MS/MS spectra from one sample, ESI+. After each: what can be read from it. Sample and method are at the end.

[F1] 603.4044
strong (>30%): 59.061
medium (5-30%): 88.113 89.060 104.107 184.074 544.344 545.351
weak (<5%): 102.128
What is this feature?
By mass alone: 104.107 C5H14NO+, 89.060 C4H9O2+, 88.113 C5H14N+, 59.061 C2H7N2+. Observed at 3.2 min.

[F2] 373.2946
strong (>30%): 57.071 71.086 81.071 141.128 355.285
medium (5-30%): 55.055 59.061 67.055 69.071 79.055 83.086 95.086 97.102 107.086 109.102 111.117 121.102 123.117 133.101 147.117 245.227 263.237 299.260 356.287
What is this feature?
Likely the lipid MG 18:1;O (C21H40O5, [M+H]+). Estimated probability 0.89. Observed at 3.2 min.
Assigned peaks: m/z 55.055 C4H7+ | m/z 57.071 C4H9+ | m/z 67.055 C5H7+ | m/z 69.071 C5H9+ | m/z 71.086 C5H11+ | m/z 79.055 C6H7+ | m/z 81.071 C6H9+ | m/z 83.086 C6H11+ | m/z 95.086 C7H11+ | m/z 97.102 C7H13+ | m/z 107.086 C8H11+ | m/z 109.102 C8H13+ | m/z 111.117 C8H15+ | m/z 121.102 C9H13+ | m/z 123.117 C9H15+ | m/z 133.101 C10H13+ | m/z 141.128 C9H17O+ | m/z 147.117 C11H15+ | m/z 245.227 C18H29+ (loss of C3H12O5) | m/z 263.237 C18H31O+ (loss of C3H10O4) | m/z 299.260 C18H35O3+ (loss of C3H6O2) | m/z 355.285 C21H39O4+ (loss of H2O)

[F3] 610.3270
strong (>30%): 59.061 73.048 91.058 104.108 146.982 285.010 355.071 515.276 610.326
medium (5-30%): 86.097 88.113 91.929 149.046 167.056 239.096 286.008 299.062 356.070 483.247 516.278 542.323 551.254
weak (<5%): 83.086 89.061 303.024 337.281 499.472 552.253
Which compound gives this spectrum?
Precursor loses C3H9N to 551.254. By mass alone: 104.108 C5H14NO+, 88.113 C5H14N+, 86.097 C5H12N+, 59.061 C2H7N2+. Commonly read as 104.108 (choline), 86.097 (leucine or isoleucine immonium), though other structures fit. Observed at 3.2 min.

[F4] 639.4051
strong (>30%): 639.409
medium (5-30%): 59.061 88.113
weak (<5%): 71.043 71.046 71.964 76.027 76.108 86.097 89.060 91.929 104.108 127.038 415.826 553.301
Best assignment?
By mass alone: 104.108 C5H14NO+, 89.060 C4H9O2+, 88.113 C5H14N+, 86.097 C5H12N+, 59.061 C2H7N2+. Observed at 3.2 min.

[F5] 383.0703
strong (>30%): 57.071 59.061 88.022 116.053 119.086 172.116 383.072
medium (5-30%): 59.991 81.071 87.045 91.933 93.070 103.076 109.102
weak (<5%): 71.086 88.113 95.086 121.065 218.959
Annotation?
By mass alone: 119.086 C9H11+, 109.102 C8H13+, 93.070 C7H9+, 87.045 C4H7O2+, 81.071 C6H9+, 59.061 C2H7N2+, 57.071 C4H9+. Observed at 3.2 min.

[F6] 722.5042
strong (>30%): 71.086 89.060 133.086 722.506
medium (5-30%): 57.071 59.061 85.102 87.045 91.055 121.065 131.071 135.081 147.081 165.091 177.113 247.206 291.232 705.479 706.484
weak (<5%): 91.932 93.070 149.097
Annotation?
[M+NH4]+ of C37H68O12; a weak lead is CCCCCCCCCc1ccc(OCCOCCOCCOCCOCCOCCOCCOCCOCCOCCOCCO)cc1 or something close to it. Class: Phenol ethers. Estimated probability 0.52. Observed at 3.3 min.
Assigned peaks: m/z 57.071 C4H9+ | m/z 71.086 C5H11+ | m/z 85.102 C6H13+ | m/z 87.045 C4H7O2+ | m/z 89.060 C4H9O2+ | m/z 91.055 C7H7+ | m/z 93.070 C7H9+ | m/z 121.065 C8H9O+ | m/z 131.071 C6H11O3+ | m/z 133.086 C6H13O3+ | m/z 135.081 C9H11O+ | m/z 147.081 C10H11O+ | m/z 149.097 C10H13O+ | m/z 165.091 C10H13O2+ | m/z 177.113 C8H17O4+ | m/z 247.206 C17H27O+ | m/z 291.232 C19H31O2+ | m/z 705.479 C37H69O12+ (loss of NH3) | m/z 722.506 precursor
Structure candidates for C37H68O12 [M+NH4]+, most likely first: CCCCCCCCCc1ccc(OCCOCCOCCOCCOCCOCCOCCOCCOCCOCCOCCO)cc1 0.37 | CCCCCCC(C)(C)c1ccc(OCCOCCOCCOCCOCCOCCOCCOCCOCCOCCOCCO)cc1 0.11 | CCC(C)CCC(CC)c1ccc(OCCOCCOCCOCCOCCOCCOCCOCCOCCOCCOCCO)cc1 0.06 | not listed 0.46

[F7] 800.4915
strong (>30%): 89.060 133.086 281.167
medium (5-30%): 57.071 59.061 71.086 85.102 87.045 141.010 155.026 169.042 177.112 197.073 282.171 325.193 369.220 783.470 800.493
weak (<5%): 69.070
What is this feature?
Precursor loses NH3 to 783.470. By mass alone: 89.060 C4H9O2+, 87.045 C4H7O2+, 85.102 C6H13+, 71.086 C5H11+, 59.061 C2H7N2+, 57.071 C4H9+. Commonly read as 89.060 (polyethylene glycol unit), though other structures fit. Observed at 3.3 min.

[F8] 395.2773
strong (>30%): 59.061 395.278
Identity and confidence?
The ion is C21H40NaO5+. Another ion of the same compound would help confirm this. Observed at 3.2 min.

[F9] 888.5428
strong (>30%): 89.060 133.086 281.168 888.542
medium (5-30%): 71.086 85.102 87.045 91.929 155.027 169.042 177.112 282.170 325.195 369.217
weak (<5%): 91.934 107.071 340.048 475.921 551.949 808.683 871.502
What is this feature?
By mass alone: 89.060 C4H9O2+, 87.045 C4H7O2+, 85.102 C6H13+, 71.086 C5H11+. Commonly read as 89.060 (polyethylene glycol unit), though other structures fit. Observed at 3.2 min.

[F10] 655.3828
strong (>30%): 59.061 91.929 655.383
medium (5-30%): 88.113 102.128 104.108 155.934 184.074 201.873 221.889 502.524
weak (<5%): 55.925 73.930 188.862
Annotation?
Best ion formula, uncertain: C33H60KO10+. Another ion of the same compound would help confirm this. Some main peaks are unassigned, so the spectrum may be mixed. Observed at 3.3 min.

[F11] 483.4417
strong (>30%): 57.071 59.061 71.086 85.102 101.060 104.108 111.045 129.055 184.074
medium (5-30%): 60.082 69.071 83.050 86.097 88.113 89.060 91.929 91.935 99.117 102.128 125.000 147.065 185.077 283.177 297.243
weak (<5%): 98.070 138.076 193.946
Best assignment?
By mass alone: 104.108 C5H14NO+, 102.128 C6H16N+, 99.117 C7H15+, 89.060 C4H9O2+, 88.113 C5H14N+, 86.097 C5H12N+, 85.102 C6H13+, 71.086 C5H11+, 69.071 C5H9+, 60.082 C3H10N+, 59.061 C2H7N2+, 57.071 C4H9+. Commonly read as 104.108 (choline), 89.060 (polyethylene glycol unit), though other structures fit. Observed at 3.2 min.

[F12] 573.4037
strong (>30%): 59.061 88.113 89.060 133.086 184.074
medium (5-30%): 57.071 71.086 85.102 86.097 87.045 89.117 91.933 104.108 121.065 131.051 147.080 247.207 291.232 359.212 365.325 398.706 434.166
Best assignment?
By mass alone: 104.108 C5H14NO+, 89.060 C4H9O2+, 88.113 C5H14N+, 87.045 C4H7O2+, 86.097 C5H12N+, 85.102 C6H13+, 71.086 C5H11+, 59.061 C2H7N2+, 57.071 C4H9+. Commonly read as 89.060 (polyethylene glycol unit), though other structures fit. Observed at 3.3 min.

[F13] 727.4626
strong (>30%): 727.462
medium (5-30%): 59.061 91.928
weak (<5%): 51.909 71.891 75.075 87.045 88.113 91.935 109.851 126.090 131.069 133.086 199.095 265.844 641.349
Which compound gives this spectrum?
The ion is C37H68NaO12+. Another ion of the same compound would help confirm this. Observed at 3.1 min.

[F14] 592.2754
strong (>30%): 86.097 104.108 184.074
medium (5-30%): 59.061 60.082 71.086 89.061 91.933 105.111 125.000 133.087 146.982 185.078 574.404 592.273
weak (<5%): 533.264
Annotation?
By mass alone: 104.108 C5H14NO+, 89.061 C4H9O2+, 86.097 C5H12N+, 71.086 C5H11+, 60.082 C3H10N+, 59.061 C2H7N2+. Commonly read as 104.108 (choline), 89.061 (polyethylene glycol unit), though other structures fit. Observed at 3.1 min.

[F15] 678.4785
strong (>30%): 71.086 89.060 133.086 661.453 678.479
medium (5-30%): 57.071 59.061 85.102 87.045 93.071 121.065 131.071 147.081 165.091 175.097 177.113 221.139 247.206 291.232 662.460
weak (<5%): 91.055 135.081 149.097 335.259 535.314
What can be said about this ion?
[M+NH4]+ of C35H64O11; a weak lead is CC(C)CCCCCCc1ccc(OCCOCCOCCOCCOCCOCCOCCOCCOCCOCCO)cc1 or something close to it. Class: Phenol ethers. Estimated probability 0.52. Observed at 3.3 min.
Assigned peaks: m/z 57.071 C4H9+ | m/z 71.086 C5H11+ | m/z 85.102 C6H13+ | m/z 87.045 C4H7O2+ | m/z 89.060 C4H9O2+ | m/z 91.055 C7H7+ | m/z 93.071 C7H9+ | m/z 121.065 C8H9O+ | m/z 131.071 C6H11O3+ | m/z 133.086 C6H13O3+ | m/z 135.081 C9H11O+ | m/z 147.081 C10H11O+ | m/z 149.097 C10H13O+ | m/z 165.091 C10H13O2+ | m/z 175.097 C8H15O4+ | m/z 177.113 C8H17O4+ | m/z 221.139 C10H21O5+ | m/z 247.206 C17H27O+ | m/z 291.232 C19H31O2+ | m/z 335.259 C21H35O3+ | m/z 535.314 C26H47O11+ (loss of C9H21N) | m/z 661.453 C35H65O11+ (loss of NH3) | m/z 678.479 precursor
Structure candidates for C35H64O11 [M+NH4]+, most likely first: CCCCCCCCCc1ccc(OCCOCCOCCOCCOCCOCCOCCOCCOCCOCCO)cc1 0.29 | CCCCCCC(C)(C)c1ccc(OCCOCCOCCOCCOCCOCCOCCOCCOCCOCCO)cc1 0.14 | CC(C)C(C)CC(C)(C)c1ccc(OCCOCCOCCOCCOCCOCCOCCOCCOCCOCCO)cc1 0.06 | CC(C)CCCCCCc1ccc(OCCOCCOCCOCCOCCOCCOCCOCCOCCOCCO)cc1 0.03 | not listed 0.48

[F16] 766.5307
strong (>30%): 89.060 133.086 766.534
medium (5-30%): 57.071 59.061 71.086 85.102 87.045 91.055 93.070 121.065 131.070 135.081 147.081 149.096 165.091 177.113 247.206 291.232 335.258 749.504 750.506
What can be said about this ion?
[M+NH4]+ of C39H72O13; a weak lead is CCCCCCCCCc1ccc(OCCOCCOCCOCCOCCOCCOCCOCCOCCOCCOCCOCCO)cc1 or something close to it. Estimated probability 0.52. Observed at 3.2 min.
Assigned peaks: m/z 57.071 C4H9+ | m/z 71.086 C5H11+ | m/z 85.102 C6H13+ | m/z 87.045 C4H7O2+ | m/z 89.060 C4H9O2+ | m/z 91.055 C7H7+ | m/z 93.070 C7H9+ | m/z 121.065 C8H9O+ | m/z 131.070 C6H11O3+ | m/z 133.086 C6H13O3+ | m/z 135.081 C9H11O+ | m/z 147.081 C10H11O+ | m/z 149.096 C10H13O+ | m/z 165.091 C10H13O2+ | m/z 177.113 C8H17O4+ | m/z 247.206 C17H27O+ | m/z 291.232 C19H31O2+ | m/z 335.258 C21H35O3+ | m/z 749.504 C39H73O13+ (loss of NH3) | m/z 766.534 precursor
Structure candidates for C39H72O13 [M+NH4]+, most likely first: CCCCCCCCCc1ccc(OCCOCCOCCOCCOCCOCCOCCOCCOCCOCCOCCOCCO)cc1 0.33 | CCCCCCC(C)(C)c1ccc(OCCOCCOCCOCCOCCOCCOCCOCCOCCOCCOCCOCCO)cc1 0.04 | not listed 0.63

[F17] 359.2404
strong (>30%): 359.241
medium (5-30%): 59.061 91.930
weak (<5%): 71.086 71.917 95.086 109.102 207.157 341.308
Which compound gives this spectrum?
The ion is C17H36NaO6+. Another ion of the same compound would help confirm this. Observed at 3.3 min.

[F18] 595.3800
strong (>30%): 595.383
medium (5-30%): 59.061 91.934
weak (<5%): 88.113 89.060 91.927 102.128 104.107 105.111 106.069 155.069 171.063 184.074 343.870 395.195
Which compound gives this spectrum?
Best ion formula, uncertain: C31H56NaO9+. Another ion of the same compound would help confirm this. Observed at 3.3 min.

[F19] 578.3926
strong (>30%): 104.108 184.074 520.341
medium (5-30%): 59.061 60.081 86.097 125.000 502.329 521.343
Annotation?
By mass alone: 104.108 C5H14NO+, 86.097 C5H12N+, 60.081 C3H10N+, 59.061 C2H7N2+. Commonly read as 104.108 (choline), though other structures fit. Observed at 3.3 min.

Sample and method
Sample origin: Homo sapiens
MS platform: Q-Exactive
Preparation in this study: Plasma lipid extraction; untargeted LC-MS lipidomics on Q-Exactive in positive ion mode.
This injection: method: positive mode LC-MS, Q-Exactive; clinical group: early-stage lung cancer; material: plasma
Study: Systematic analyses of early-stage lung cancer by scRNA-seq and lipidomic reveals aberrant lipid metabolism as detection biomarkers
